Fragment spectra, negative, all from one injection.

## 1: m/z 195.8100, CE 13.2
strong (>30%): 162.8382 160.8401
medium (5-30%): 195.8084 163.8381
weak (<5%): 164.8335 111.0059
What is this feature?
Reads as inorganic or metal-containing ion. It comes off at 10.8 min.

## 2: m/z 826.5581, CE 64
strong (>30%): 303.2290 [C20H31O2-] 279.2318 [C18H31O2-] 255.2304 [C16H31O2-]
medium (5-30%): 560.9820 512.9443 327.2292 314.9810 306.2527 305.2475 [C20H33O2-] 304.2325 303.1789 [C15H27O6-] 285.2171 282.2502 281.2462 [C18H33O2-] 281.2285 280.2318 259.2414 [C19H31-] 257.2381 256.2313 256.2032 242.0413 [C6H13NO7P-] 230.2014 224.0664 [C7H15NO5P-] 206.9872 168.0419 [C4H11NO4P-] 152.0771 129.0620 107.0834
Best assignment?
Likely the lipid PC 36:4 (C44H80NO8P, [M+HCOO]-). It comes off at 11.0 min.

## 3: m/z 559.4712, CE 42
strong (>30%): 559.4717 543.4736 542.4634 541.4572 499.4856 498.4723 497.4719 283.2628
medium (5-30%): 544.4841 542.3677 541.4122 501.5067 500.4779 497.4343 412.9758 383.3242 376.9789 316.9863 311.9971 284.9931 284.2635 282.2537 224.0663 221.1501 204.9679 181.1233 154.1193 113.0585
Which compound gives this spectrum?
Tentative formulas, best first: C36H63O4-, score 0.70. If right, neutral C36H64O4, [M-H]-. Under C36H63O4-: peaks explained: 541.4572 C36H61O3-, 497.4343 C34H57O2-, 283.2628 C18H35O2-. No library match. It comes off at 10.8 min.

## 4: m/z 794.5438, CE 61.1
strong (>30%): 281.2469 [C18H33O2-] 255.2315 [C16H31O2-] 168.0421
medium (5-30%): 283.2609 [C18H35O2-] 282.2494 280.2370 279.2307 [C18H31O2-] 256.2346 224.0688
weak (<5%): 449.0394 427.0109 388.9807 305.2541 303.1911 284.2592 282.1958 280.2119 280.1811 260.9744 242.0798 170.0481 169.0448 152.9935
Annotation?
A weak lead: PC 34:1, C42H82NO8P, [M+Cl]-. It comes off at 11.4 min.

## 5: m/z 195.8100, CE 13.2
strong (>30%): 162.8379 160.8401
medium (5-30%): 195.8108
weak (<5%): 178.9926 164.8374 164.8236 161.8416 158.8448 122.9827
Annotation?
Reads as inorganic or metal-containing ion. It comes off at 10.9 min.

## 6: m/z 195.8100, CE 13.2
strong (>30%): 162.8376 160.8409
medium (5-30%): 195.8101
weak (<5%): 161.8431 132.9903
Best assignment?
Reads as inorganic or metal-containing ion. It comes off at 11.7 min.

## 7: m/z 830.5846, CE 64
strong (>30%): 283.2626 [C18H35O2-] 279.2307 [C18H31O2-] 255.2320 [C16H31O2-] 168.0416 [C4H11NO4P-]
medium (5-30%): 332.2619 331.2612 [C22H35O2-] 305.2457 [C20H33O2-] 304.2383 303.2318 [C20H31O2-] 303.2022 284.2637 281.2464 [C18H33O2-] 280.2365 269.2439 241.0135 224.0676 [C7H15NO5P-] 205.1939 [C15H25-] 187.0996 152.9969
weak (<5%): 494.3626 493.3472 [C29H49O6-] 448.9216 323.9943 306.2467 256.2372 235.1410 231.2129 134.9769
Identity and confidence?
Likely the lipid PC 36:2 (C44H84NO8P, [M+HCOO]-). It comes off at 11.4 min.

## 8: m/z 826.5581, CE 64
strong (>30%): 305.2411 303.2320 [C20H31O2-] 279.2312 [C18H31O2-] 255.2310 [C16H31O2-] 168.0414 [C4H11NO4P-]
medium (5-30%): 559.9600 492.3451 474.3195 [C28H44NO5-] 446.3001 [C23H45NO5P-] 304.2326 301.2061 285.2240 283.2607 [C18H35O2-] 282.2454 281.2437 280.2343 259.2421 [C19H31-] 256.2365 231.2118 224.0701 [C14H10NO2-] 168.0184 151.0742 128.0773 127.1023 126.0518 122.9860 121.0938 116.9953
What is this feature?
Best ion formula, uncertain: C45H81NO10P-. It comes off at 11.1 min.

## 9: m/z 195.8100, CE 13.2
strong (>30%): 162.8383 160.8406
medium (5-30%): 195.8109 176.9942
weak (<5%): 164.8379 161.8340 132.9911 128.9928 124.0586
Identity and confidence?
Reads as inorganic or metal-containing ion. It comes off at 11.1 min.

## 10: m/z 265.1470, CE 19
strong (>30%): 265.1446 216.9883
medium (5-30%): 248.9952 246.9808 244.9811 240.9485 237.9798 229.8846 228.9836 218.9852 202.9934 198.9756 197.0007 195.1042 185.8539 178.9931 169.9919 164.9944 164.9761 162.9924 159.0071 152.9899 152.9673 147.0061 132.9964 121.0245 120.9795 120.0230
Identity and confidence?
Formula: undetermined. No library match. It comes off at 11.6 min.

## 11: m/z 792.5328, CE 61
strong (>30%): 281.2471 [C18H33O2-] 279.2323 [C18H31O2-] 255.2325
medium (5-30%): 280.2363 256.2317 224.0682 [C7H15NO5P-] 168.0411 [C4H11NO4P-]
weak (<5%): 283.2609 282.2498
Identity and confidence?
Best ion formula, uncertain: C41H79NO11P-. The call may need more than this one scan. It comes off at 11.3 min.

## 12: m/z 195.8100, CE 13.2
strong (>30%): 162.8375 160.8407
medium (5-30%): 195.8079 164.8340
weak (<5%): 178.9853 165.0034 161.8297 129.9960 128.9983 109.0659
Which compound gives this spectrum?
Reads as inorganic or metal-containing ion. It comes off at 11.4 min.

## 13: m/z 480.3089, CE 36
strong (>30%): 255.2307 [C16H31O2-]
medium (5-30%): 423.0067 392.9723 318.9805 294.9760 293.0019 288.9933 263.0141 256.2360 224.0653 168.0419 152.9934
weak (<5%): 442.9806 420.9692 402.9740 333.0110 319.0355 316.9821 287.0066 280.9756 257.2468 [C16H33O2-] 242.9845 241.0083 227.1844 219.0190 216.9854 209.0009 118.9915
Which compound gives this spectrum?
Best ion formula, uncertain: C30H42NO4-. It comes off at 11.0 min.

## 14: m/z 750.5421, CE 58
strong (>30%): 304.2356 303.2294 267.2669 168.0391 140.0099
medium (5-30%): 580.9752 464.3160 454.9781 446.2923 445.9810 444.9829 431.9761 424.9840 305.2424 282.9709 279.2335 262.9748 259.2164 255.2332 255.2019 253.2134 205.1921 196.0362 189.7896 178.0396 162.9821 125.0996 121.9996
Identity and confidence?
Best ion formula, uncertain: C43H77NO7P-. This scan alone may not settle the call. It comes off at 11.0 min.

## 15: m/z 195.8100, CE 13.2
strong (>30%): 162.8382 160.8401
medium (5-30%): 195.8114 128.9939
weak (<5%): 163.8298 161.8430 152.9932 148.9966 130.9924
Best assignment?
Reads as inorganic or metal-containing ion. It comes off at 11.2 min.

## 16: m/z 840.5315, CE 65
strong (>30%): 255.2312 [C16H31O2-]
medium (5-30%): 303.2319 [C20H31O2-] 283.2410 [C21H31-] 281.2467 [C18H33O2-] 279.2318 [C18H31O2-] 256.2368 224.0710 [C14H10NO2-] 168.0417 [C4H11NO4P-] 152.9943 [C3H6O5P-]
weak (<5%): 458.9888 329.2480 327.2160 310.9708 305.2446 [C20H33O2-] 304.2314 303.1973 283.2655 283.1941 272.9899 230.1965 205.1871 191.1799 163.0758 [C10H11O2-] 155.1062 123.1171 121.1014 [C9H13-] 109.0991 105.0673
Best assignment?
Best ion formula, uncertain: C45H79NO11P-. It comes off at 11.0 min.

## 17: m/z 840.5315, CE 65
strong (>30%): 303.2315 [C20H31O2-] 255.2322 [C16H31O2-] 168.0416 [C4H11NO4P-]
medium (5-30%): 329.2484 327.2286 305.2459 [C20H33O2-] 304.2342 303.1930 [C19H27O3-] 283.2570 281.2452 [C18H33O2-] 280.2402 279.2279 256.2346 231.2092 [C17H27-] 229.1732 224.0691 [C14H10NO2-] 163.0747 [C10H11O2-] 152.9902 107.0858 [C8H11-]
weak (<5%): 331.2650 328.2324 284.2503 257.2372 255.2734 229.1956 169.0377 163.1373 133.1035
Which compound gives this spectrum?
Best ion formula, uncertain: C45H79NO11P-. It comes off at 11.2 min.

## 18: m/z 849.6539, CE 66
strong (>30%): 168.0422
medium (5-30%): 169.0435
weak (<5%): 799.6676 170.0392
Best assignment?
A weak lead: SM 42:1;O2, C47H95N2O6P, [M+Cl]-. It comes off at 11.8 min.

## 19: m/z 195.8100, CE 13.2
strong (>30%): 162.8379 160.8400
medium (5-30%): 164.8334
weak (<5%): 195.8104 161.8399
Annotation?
Reads as inorganic or metal-containing ion. It comes off at 11.5 min.

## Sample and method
Organism or sample type: Homo sapiens
Acquired on: Agilent 6550 QTOF
Preparation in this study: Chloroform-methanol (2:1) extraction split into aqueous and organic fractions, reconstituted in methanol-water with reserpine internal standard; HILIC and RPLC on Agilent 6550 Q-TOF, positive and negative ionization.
Material: follicular fluid
Method: RPLC negative mode
Clinical group: unexplained infertility
Sample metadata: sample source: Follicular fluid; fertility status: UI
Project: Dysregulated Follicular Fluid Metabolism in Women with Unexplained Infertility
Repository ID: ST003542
